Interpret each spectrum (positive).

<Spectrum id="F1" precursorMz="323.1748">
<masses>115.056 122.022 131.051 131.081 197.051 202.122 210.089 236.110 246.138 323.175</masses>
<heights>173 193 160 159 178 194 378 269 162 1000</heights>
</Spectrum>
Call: C20H23N2O2+; most likely C20H22N2O2 as [M+H]+. No structure assigned. Eluted at 2.4 min.

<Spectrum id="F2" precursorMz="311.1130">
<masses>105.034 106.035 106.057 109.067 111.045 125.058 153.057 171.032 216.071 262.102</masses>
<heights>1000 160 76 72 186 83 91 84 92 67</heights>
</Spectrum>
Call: Fragments with one fitting formula: 111.045 C6H7O2+. Eluted at 2.8 min.

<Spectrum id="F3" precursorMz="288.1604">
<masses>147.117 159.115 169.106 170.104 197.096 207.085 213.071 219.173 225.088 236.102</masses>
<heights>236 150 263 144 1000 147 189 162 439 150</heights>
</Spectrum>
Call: Best ion formula, uncertain: C17H22NO3+. Much of the strong signal is not assigned to this ion. Eluted at 2.9 min.

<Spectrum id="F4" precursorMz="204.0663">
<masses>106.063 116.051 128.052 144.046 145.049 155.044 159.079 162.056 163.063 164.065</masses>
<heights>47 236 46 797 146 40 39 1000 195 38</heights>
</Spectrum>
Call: Best ion formula, uncertain: C11H10NO3+. This scan alone may not settle the call. Eluted at 2.9 min.
Peaks:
- m/z 144.046 C9H6NO+ (C2H4O2 lost)
- m/z 162.056 C9H8NO2+ (C2H2O lost)

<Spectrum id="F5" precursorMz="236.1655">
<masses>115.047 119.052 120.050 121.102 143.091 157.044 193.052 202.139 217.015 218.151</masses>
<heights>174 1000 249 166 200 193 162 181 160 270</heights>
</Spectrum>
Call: Fragments with one fitting formula: 121.102 C9H13+. Eluted at 2.9 min.

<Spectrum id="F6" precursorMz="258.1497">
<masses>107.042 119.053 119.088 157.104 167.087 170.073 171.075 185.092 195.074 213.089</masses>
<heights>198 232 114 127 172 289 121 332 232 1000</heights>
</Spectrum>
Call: Best ion formula, uncertain: C16H20NO2+. Much of the strong signal is not assigned to this ion. Eluted at 3.0 min.

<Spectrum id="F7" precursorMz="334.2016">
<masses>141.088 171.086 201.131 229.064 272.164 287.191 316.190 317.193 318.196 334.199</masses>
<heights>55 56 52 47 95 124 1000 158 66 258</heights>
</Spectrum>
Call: C19H28NO4+; most likely C19H27NO4 as [M+H]+. No structure assigned. Eluted at 3.2 min.
Peaks:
- m/z 272.164 C17H22NO2+ (C2H6O2 lost)
- m/z 316.190 C19H26NO3+ (H2O lost)
- m/z 334.199 precursor

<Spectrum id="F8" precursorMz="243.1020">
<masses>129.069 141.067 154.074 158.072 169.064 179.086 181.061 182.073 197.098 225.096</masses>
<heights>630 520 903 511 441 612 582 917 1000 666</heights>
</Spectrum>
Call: C15H15O3+; most likely C15H14O3 as [M+H]+. No structure assigned. Much of the strong signal is not assigned to this ion. Eluted at 3.2 min.

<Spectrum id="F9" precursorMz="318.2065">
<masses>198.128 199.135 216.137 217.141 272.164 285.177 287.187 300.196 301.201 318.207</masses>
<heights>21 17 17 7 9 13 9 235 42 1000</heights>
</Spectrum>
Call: Best ion formula, uncertain: C19H28NO3+. This scan alone may not settle the call. Eluted at 3.3 min.
Peaks:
- m/z 198.128 C14H16N+ (C5H12O3 lost)
- m/z 216.137 C14H18NO+ (C5H10O2 lost)
- m/z 300.196 C19H26NO2+ (H2O lost)
- m/z 318.207 precursor

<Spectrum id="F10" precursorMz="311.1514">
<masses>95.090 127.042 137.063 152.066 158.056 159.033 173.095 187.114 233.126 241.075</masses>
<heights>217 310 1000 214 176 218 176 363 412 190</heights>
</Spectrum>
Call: No confident match or formula. Eluted at 3.3 min.

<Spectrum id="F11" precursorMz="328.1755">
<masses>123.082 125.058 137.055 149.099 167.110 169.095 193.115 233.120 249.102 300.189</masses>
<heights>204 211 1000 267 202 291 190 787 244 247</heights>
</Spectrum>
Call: No confident match or formula. Eluted at 3.4 min.

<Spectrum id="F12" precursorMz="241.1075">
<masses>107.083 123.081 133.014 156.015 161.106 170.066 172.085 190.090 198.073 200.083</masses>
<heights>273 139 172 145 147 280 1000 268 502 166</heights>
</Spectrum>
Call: Fragments with one fitting formula: 123.081 C8H11O+. Eluted at 3.4 min.

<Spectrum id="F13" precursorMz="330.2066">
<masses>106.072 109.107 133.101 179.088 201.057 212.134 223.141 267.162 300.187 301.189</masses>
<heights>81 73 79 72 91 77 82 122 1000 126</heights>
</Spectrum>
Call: Unknown. Eluted at 3.4 min.

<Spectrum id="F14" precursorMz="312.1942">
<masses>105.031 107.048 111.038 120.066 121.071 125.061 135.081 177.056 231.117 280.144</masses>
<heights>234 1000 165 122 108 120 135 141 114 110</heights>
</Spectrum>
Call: Best ion formula, uncertain: C20H26NO2+. This scan alone may not settle the call. Much of the strong signal is not assigned to this ion. Eluted at 3.5 min.

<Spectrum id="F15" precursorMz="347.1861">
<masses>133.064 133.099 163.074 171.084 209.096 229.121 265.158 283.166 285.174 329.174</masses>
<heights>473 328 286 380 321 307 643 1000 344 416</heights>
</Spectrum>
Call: C20H27O5+; most likely C20H26O5 as [M+H]+. No structure assigned. Much of the strong signal is not assigned to this ion. Eluted at 3.6 min.

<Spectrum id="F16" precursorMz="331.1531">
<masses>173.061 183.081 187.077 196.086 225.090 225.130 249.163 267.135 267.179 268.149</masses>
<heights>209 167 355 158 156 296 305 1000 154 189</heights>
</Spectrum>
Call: C19H23O5+; most likely C19H22O5 as [M+H]+. No structure assigned. Eluted at 3.6 min.

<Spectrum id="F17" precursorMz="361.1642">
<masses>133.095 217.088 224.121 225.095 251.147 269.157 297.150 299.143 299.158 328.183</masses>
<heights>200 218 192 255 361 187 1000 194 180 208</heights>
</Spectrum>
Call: Ion formula C20H25O6+; adduct and structure open. This scan alone may not settle the call. Much of the strong signal is not assigned to this ion. Eluted at 3.6 min.

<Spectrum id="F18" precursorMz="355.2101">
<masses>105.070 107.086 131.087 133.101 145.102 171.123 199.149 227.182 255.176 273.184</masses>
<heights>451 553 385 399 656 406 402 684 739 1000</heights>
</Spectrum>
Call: Best ion formula, uncertain: C19H31O6+. Eluted at 3.6 min.

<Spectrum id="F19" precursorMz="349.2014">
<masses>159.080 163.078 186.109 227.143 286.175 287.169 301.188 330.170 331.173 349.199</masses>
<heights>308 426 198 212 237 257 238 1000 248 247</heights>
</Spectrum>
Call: Not annotated. Eluted at 3.6 min.

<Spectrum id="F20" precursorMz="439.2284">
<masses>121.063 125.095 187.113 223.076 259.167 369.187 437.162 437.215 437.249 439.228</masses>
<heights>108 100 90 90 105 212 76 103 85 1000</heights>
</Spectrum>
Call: Neutral losses: C6H12O6 to 259.167. Eluted at 3.7 min.

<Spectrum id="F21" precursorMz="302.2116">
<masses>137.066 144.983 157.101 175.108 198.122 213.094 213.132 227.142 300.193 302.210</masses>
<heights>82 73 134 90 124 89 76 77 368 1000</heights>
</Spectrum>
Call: Best ion formula, uncertain: C19H28NO2+. Eluted at 3.8 min.

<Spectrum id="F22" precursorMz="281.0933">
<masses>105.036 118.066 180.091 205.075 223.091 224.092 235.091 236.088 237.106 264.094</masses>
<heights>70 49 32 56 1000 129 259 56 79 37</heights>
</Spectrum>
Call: Candidate ion formulas, none certain: C13H17N2O3S+ (score 0.30, explains 76%). Eluted at 3.8 min.

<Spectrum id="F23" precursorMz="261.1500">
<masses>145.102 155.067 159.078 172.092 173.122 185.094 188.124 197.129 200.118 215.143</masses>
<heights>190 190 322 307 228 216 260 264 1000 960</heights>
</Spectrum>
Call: Neutral losses: CH2O2 to 215.143. Fragments with one fitting formula: 145.102 C11H13+. Eluted at 3.8 min.

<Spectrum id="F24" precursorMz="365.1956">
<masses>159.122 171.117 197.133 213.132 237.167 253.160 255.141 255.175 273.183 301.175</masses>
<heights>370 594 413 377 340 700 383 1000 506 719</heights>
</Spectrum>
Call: C20H29O6+; most likely C20H28O6 as [M+H]+. No structure assigned. Eluted at 3.8 min.

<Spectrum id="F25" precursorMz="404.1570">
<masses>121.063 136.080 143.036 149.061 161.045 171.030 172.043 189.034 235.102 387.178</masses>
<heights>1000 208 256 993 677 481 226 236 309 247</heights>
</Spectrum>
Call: Not annotated. Eluted at 3.8 min.

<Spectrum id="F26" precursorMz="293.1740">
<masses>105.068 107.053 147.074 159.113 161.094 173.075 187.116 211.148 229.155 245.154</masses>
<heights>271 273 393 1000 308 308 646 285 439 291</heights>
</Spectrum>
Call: C17H25O4+; most likely C17H24O4 as [M+H]+. No structure assigned. Much of the strong signal is not assigned to this ion. Eluted at 3.8 min.

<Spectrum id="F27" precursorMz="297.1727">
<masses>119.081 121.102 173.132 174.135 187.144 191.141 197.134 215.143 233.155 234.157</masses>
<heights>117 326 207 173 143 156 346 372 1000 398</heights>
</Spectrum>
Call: Fragments with one fitting formula: 121.102 C9H13+. Eluted at 3.9 min.

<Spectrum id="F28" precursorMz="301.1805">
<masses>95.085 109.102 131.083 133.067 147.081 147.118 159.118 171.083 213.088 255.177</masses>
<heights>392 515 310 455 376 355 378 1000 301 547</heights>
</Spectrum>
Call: Best ion formula, uncertain: C19H25O3+. Much of the strong signal is not assigned to this ion. Eluted at 3.9 min.

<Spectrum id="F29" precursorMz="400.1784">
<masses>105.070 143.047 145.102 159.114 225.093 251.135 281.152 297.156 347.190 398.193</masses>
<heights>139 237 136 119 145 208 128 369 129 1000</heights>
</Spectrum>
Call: Best ion formula, uncertain: C22H26NO6+. Another ion of the same compound would help confirm this. Much of the strong signal is not assigned to this ion. Eluted at 3.9 min.

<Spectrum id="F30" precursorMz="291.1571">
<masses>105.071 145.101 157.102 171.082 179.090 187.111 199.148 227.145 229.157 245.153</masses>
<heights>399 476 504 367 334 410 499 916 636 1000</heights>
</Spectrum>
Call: Ion formula C17H23O4+; adduct and structure open. Eluted at 4.0 min.

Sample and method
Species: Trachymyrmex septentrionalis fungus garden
Mass spectrometer: maXis
Study design: Fungus garden extracts from Trachymyrmex septentrionalis ant colonies were profiled by LC-MS/MS to test an ion identity networking workflow. The design is observational across colonies, with methanol blanks and a standard mix.
Preparation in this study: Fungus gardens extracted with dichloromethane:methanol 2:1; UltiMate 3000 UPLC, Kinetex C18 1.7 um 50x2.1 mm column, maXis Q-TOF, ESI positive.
Sample: extract: dichloromethane-methanol 2:1; latitude and longitude as deposited: 34.92 N, 79.35 W; method: reverse phase C18, ESI positive, maXis Q-TOF; material: fungus garden
Project: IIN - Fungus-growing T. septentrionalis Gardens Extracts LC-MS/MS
